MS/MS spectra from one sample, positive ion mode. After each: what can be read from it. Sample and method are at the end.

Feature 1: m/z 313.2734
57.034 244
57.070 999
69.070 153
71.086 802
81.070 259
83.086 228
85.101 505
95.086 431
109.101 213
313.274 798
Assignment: Probably MG 16:0, C19H38O4, as [M+H-H2O]+. Confidence 0.84. tR 1295 s.
Peak assignments: 313.274 = C19H37O3+ (precursor); 109.101 = C8H13+; 95.086 = C7H11+; 85.101 = C6H13+; 83.086 = C6H11+; 81.070 = C6H9+; 71.086 = C5H11+; 69.070 = C5H9+; 57.070 = C4H9+; 57.034 = C3H5O+

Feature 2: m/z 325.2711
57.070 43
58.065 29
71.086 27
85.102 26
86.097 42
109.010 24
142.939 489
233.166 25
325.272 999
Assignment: Composition C18H38NaO3+; not identified further. Another ion of the same compound would help confirm this. tR 1294 s.

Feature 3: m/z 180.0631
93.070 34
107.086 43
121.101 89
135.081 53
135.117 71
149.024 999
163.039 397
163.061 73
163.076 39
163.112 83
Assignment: Ion formula probably C7H11NNaO3+. Another ion of the same compound would help confirm this. Much of the strong signal is not assigned to this ion. tR 1776 s.

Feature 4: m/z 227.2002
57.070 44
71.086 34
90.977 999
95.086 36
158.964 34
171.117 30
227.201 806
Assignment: Ion formula probably C14H27O2+. A better scan would help confirm this. tR 1215 s.

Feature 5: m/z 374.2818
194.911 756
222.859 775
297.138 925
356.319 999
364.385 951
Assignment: Composition C22H41KNO+; not identified further. Another ion of the same compound would help confirm this. tR 1360 s.

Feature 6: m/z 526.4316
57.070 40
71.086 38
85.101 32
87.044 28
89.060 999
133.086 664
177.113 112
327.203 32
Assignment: [M+NH4]+ of C27H56O8; a weak lead is CCCCCCCCCCCCCOCCOCCOCCOCCOCCOCCOCCO or something close to it. Likely class: Organooxygen compounds. Confidence 0.69. tR 1261 s.
Chance of each structure for C27H56O8 [M+NH4]+: 69% CCCCCCCCCCCCCOCCOCCOCCOCCOCCOCCOCCO; 4% CC(C)CCCCCCCCCCOCCOCCOCCOCCOCCOCCOCCO; 27% something else
Peak assignments: 57.070 = C4H9+

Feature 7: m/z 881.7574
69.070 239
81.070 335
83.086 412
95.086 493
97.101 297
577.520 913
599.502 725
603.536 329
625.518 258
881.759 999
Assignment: Ion C55H102NaO6+, likely [M+Na]+ of C55H102O6; structure open. Likely class: Glycerolipids. Confidence 0.92. tR 1360 s.
Peak assignments: 881.759 = C55H102NaO6+ (precursor); 625.518 = C39H70NaO4+; 603.536 = C39H71O4+; 97.101 = C7H13+; 95.086 = C7H11+; 83.086 = C6H11+; 81.070 = C6H9+; 69.070 = C5H9+

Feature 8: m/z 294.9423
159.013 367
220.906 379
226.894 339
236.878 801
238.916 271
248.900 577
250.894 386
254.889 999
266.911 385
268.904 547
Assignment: Likely inorganic or metal-containing ion. Confidence 0.80. tR 1534 s.

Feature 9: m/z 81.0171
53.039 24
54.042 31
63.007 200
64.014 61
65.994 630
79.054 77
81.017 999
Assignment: Mass differences fit H2O to 63.007. No confident formula. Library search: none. tR 1447 s.

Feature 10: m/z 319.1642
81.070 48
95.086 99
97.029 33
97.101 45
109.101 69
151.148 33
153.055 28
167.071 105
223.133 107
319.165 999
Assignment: Small ions: 153.055 C8H9O3+, 151.148 C11H19+, 109.101 C8H13+, 97.101 C7H13+, 97.029 C5H5O2+, 95.086 C7H11+, 81.070 C6H9+. Candidate ion formulas, none certain: C17H23N2O4+ (score 0.14, explains 96%). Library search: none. tR 1227 s.

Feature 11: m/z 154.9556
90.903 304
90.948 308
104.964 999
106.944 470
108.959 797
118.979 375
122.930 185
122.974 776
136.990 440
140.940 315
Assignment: Likely inorganic or metal-containing ion. Confidence 0.80. tR 1531 s.

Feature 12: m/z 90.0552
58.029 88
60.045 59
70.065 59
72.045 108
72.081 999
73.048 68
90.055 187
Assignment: Composition C3H8NO2+; not identified further. Much of the strong signal is not assigned to this ion. tR 1665 s.

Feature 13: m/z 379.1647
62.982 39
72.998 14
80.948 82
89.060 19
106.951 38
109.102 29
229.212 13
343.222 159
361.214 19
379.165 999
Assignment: Small ions: 109.102 C8H13+, 89.060 C4H9O2+. No confident formula. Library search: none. tR 1213 s.

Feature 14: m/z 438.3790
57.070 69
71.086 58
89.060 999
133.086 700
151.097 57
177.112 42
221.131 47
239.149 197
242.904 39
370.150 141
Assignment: Ion C23H52NO6+, likely [M+NH4]+ of C23H48O6; structure open. Likely class: Organooxygen compounds. Confidence 0.87. tR 1267 s.
Chance of each structure for C23H48O6 [M+NH4]+: 13% 2-[2-[2-[2-(2-tridecoxyethoxy)ethoxy]ethoxy]ethoxy]ethanol, CCCCCCCCCCCCCOCCOCCOCCOCCOCCO; 8% CCCCCCCCCCCC(C)OCCOCCOCCOCCOCCO (in silico); 3% CCCCCCCC(CCCCC)OCCOCCOCCOCCOCCO; 76% something else
Peak assignments: 239.149 = C10H23O6+; 151.097 = C6H15O4+; 71.086 = C5H11+; 57.070 = C4H9+

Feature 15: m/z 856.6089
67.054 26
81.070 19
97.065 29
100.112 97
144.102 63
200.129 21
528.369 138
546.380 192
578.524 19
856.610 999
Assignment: Ion formula probably C54H82NO7+. tR 1309 s.
Peak assignments: 856.610 = C54H82NO7+ (precursor); 546.380 = C32H52NO6+; 528.369 = C32H50NO5+; 200.129 = C10H18NO3+; 144.102 = C7H14NO2+; 100.112 = C6H14N+; 97.065 = C6H9O+; 81.070 = C6H9+; 67.054 = C5H7+

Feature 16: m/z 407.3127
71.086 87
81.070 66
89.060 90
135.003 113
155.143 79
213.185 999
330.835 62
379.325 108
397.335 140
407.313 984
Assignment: Small ions: 155.143 C10H19O+, 89.060 C4H9O2+, 81.070 C6H9+, 71.086 C5H11+. Candidate ion formulas, none certain: C20H43N2O6+ (score 0.09, explains 49%). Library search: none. tR 1413 s.

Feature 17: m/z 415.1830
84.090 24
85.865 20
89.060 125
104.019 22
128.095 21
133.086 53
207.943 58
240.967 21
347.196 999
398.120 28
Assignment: Small ions: 133.086 C6H13O3+, 89.060 C4H9O2+. No confident formula. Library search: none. tR 1262 s.

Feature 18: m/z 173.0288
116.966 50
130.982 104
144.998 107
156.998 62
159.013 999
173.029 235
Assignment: Mass differences fit C2H4 to 144.998, C3H6 to 130.982. No confident formula. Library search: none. tR 1489 s.

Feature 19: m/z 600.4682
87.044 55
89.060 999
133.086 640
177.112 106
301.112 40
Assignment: Likely Polidocanol, CCCCCCCCCCCCOCCOCCOCCOCCOCCOCCOCCOCCOCCO or a close isomer (C30H62O10, [M+NH4]+). Likely class: Organooxygen compounds. Confidence 0.85. tR 1225 s.
Chance of each structure for C30H62O10 [M+NH4]+: 85% Polidocanol, CCCCCCCCCCCCOCCOCCOCCOCCOCCOCCOCCOCCOCCO; 15% something else
Peak assignments: 301.112 = C10H21O10+; 177.112 = C8H17O4+; 133.086 = C6H13O3+; 89.060 = C4H9O2+; 87.044 = C4H7O2+

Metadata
Instrument: Q Exactive HF
Sample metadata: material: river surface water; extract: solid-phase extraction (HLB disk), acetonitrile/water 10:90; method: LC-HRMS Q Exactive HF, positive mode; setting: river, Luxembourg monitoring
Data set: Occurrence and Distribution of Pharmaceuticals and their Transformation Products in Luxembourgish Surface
